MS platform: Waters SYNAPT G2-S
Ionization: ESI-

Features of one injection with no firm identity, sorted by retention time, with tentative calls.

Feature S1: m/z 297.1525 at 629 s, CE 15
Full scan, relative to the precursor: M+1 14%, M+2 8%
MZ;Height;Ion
89.8682;2;
119.0532;7;C5H11OS- (loss of C11H14O2)
170.0035;2;
183.0125;100;C8H7O3S- (loss of C8H18)
183.2222;2;
184.0150;5;
184.0240;3;
185.0079;5;
197.0265;2;
297.1520;71;C16H25O3S- (precursor)
ID: Ion C16H25O3S-, likely [M-H]- of C16H26O3S; structure open. This scan alone may not settle the call. (p = 0.92).
Structure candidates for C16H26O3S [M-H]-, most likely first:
- 4-decan-5-ylbenzenesulfonic acid, CCCCCC(CCCC)c1ccc(S(=O)(=O)O)cc1: 0.12
- 4-decan-3-ylbenzenesulfonic acid, CCCCCCCC(CC)c1ccc(S(=O)(=O)O)cc1: 0.04
- C10-LAS, CCCCCCC(CCC)c1ccc(S(=O)(=O)O)cc1: 0.03
- something else: 0.81

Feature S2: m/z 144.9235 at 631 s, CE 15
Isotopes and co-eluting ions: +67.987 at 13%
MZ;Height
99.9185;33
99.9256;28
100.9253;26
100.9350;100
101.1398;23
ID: Reads as inorganic or metal-containing ion. This scan alone may not settle the call. (p = 0.73)

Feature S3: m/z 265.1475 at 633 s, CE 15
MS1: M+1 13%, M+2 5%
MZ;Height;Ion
79.9559;2;
96.9602;31;HO4S- (loss of C12H24)
98.9563;8;
116.0115;3;
118.0070;2;
122.9520;2;
124.9803;5;
126.8266;2;
152.9993;2;
153.0557;2;
159.8932;3;
163.1126;5;C11H15O- (loss of CH10O3S)
164.0316;2;
165.9806;2;
167.9835;2;
168.9902;6;
178.9568;2;
180.1638;5;
196.0468;2;
197.1553;3;C12H21O2- (loss of H4O2S)
197.2520;2;
199.0647;2;
199.8510;6;
200.8499;3;
207.7789;2;
246.7224;3;
252.0076;4;
265.1477;100;C12H25O4S- (precursor)
ID: Tentative composition C12H25O4S-. (p = 0.69).
Structure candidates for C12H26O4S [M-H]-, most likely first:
- Dodecyl sulfate, CCCCCCCCCCCCOS(=O)(=O)O: 0.13
- dodecan-5-yl hydrogen sulfate, CCCCCCCC(CCCC)OS(=O)(=O)O: 0.06
- dodecan-6-yl hydrogen sulfate, CCCCCCC(CCCCC)OS(=O)(=O)O: 0.04
- dodecan-4-yl hydrogen sulfate, CCCCCCCCC(CCC)OS(=O)(=O)O: 0.04
- something else: 0.73

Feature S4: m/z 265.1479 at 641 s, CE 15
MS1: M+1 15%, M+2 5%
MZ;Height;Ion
95.9523;10;
96.9603;62;HO4S- (loss of C12H24)
97.0560;5;
98.9389;9;
98.9563;5;
99.9249;10;
109.9339;5;
123.0091;4;
157.0271;3;
164.0377;4;
166.9566;3;
190.0545;7;
218.9549;4;
235.9302;6;
237.9453;6;
265.1466;100;C12H25O4S- (precursor)
ID: Tentative composition C12H25O4S-. (p = 0.58).
Structure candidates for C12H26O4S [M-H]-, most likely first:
- Dodecyl sulfate, CCCCCCCCCCCCOS(=O)(=O)O: 0.30
- something else: 0.70

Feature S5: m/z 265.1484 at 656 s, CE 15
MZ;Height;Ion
96.9607;100;HO4S- (loss of C12H24)
124.0469;21;
199.8524;11;
203.0483;10;
237.0533;15;
245.9372;18;
265.1447;35;
265.1514;49;
ID: Tentative composition C12H25O4S-. (p = 0.66) The spectrum may be mixed.
Structure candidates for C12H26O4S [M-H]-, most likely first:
- Dodecyl sulfate, CCCCCCCCCCCCOS(=O)(=O)O: 0.29
- something else: 0.71

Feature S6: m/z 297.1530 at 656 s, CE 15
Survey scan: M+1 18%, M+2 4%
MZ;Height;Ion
99.9266;2;
119.0497;22;C8H7O- (loss of C8H18O2S)
183.0124;100;C8H7O3S- (loss of C8H18)
184.0140;7;
185.0100;15;
186.0152;4;
200.8499;2;
224.8618;2;
253.0901;2;
297.1527;77;C16H25O3S- (precursor)
ID: Ion C16H25O3S-, likely [M-H]- of C16H26O3S; structure open. This scan alone may not settle the call. (p = 0.92).
Structure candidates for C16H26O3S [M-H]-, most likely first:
- 4-decan-5-ylbenzenesulfonic acid, CCCCCC(CCCC)c1ccc(S(=O)(=O)O)cc1: 0.12
- 4-decan-3-ylbenzenesulfonic acid, CCCCCCCC(CC)c1ccc(S(=O)(=O)O)cc1: 0.04
- C10-LAS, CCCCCCC(CCC)c1ccc(S(=O)(=O)O)cc1: 0.03
- something else: 0.81

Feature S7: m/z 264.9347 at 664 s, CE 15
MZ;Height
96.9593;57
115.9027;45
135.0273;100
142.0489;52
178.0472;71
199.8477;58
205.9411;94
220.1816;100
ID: Reads as inorganic or metal-containing ion. This scan alone may not settle the call. (p = 0.78) The spectrum may be mixed.

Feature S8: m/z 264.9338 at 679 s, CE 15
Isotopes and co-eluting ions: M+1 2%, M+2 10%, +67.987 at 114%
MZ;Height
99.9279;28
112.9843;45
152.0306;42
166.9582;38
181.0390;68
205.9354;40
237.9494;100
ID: Reads as inorganic or metal-containing ion. This scan alone may not settle the call. (p = 0.78)

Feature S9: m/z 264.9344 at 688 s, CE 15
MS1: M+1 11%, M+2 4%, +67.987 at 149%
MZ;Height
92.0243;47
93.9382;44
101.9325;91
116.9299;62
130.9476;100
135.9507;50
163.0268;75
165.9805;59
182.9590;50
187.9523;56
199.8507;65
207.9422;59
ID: Reads as inorganic or metal-containing ion. This scan alone may not settle the call. (p = 0.78)

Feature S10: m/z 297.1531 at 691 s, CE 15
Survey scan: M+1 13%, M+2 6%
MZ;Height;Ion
79.9566;5;
85.9469;8;
116.9273;3;
153.8662;3;
169.0945;2;
170.1003;2;
172.0956;3;
183.0120;100;C8H7O3S- (loss of C8H18)
184.0175;25;
185.0097;4;
185.0231;3;
186.0153;5;
189.0900;3;
197.0265;4;C9H9O3S- (loss of C7H16)
202.0709;2;
203.2076;3;
206.2454;3;
217.0392;4;
230.0361;8;
251.1234;4;
297.1526;90;C16H25O3S- (precursor)
ID: Ion C16H25O3S-, likely [M-H]- of C16H26O3S; structure open. (p = 0.87)

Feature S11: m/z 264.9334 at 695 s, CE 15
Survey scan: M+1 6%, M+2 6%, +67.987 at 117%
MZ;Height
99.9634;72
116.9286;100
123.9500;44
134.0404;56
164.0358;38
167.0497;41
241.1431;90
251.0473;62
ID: Reads as inorganic or metal-containing ion. This scan alone may not settle the call. (p = 0.78)

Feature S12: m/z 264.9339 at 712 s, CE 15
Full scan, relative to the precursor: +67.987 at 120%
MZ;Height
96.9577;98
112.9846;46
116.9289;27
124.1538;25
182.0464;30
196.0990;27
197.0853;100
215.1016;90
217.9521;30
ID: Reads as inorganic or metal-containing ion. This scan alone may not settle the call. (p = 0.78)

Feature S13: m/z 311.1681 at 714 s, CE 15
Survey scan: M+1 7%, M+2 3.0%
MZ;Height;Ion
107.0511;4;C7H7O-
117.9292;2;
119.0485;7;
119.0521;17;
131.0982;3;
133.0655;3;C9H9O- (loss of C8H18O2S)
144.8254;2;
162.0693;2;
181.1630;4;
183.0120;59;C8H7O3S- (loss of C9H20)
184.0159;10;
184.0222;5;
185.0044;2;
192.8236;4;
197.0278;11;C9H9O3S- (loss of C8H18)
199.0287;2;
200.8609;2;
200.9884;4;
212.0512;4;
214.1835;6;
267.1042;3;C14H19O3S- (loss of C3H8)
287.1018;3;
311.1686;100;C17H27O3S- (precursor)
ID: Ion C17H27O3S-, likely [M-H]- of C17H28O3S; structure open. (p = 0.84)

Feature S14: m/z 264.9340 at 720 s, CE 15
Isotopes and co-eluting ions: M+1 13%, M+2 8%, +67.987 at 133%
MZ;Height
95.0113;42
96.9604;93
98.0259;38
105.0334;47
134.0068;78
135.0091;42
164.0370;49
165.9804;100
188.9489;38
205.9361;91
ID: Reads as inorganic or metal-containing ion. This scan alone may not settle the call. (p = 0.78)

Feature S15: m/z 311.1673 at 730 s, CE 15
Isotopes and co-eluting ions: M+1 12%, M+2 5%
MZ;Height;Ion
52.0285;3;
52.9423;4;
119.0482;2;
119.0530;4;C5H11OS- (loss of C12H16O2)
153.0792;9;
170.0017;7;
183.0123;100;C8H7O3S- (loss of C9H20)
183.1935;3;
184.0157;8;
185.0244;4;
197.0274;12;C9H9O3S- (loss of C8H18)
199.0217;3;
212.1190;3;
213.0431;2;
225.0606;8;C11H13O3S- (loss of C6H14)
227.0551;2;
253.9903;4;
278.0153;5;
285.7791;4;
292.1292;3;
306.0988;3;
311.1685;91;C17H27O3S- (precursor)
ID: Ion C17H27O3S-, likely [M-H]- of C17H28O3S; structure open. Likely class: Benzene and substituted derivatives. This scan alone may not settle the call. (p = 0.92).
Structure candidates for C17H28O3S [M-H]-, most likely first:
- 4-undecylbenzenesulfonic acid, CCCCCCCCCCCc1ccc(S(=O)(=O)O)cc1: 0.28
- 4-undecan-3-ylbenzenesulfonic acid, CCCCCCCCC(CC)c1ccc(S(=O)(=O)O)cc1: 0.05
- something else: 0.67
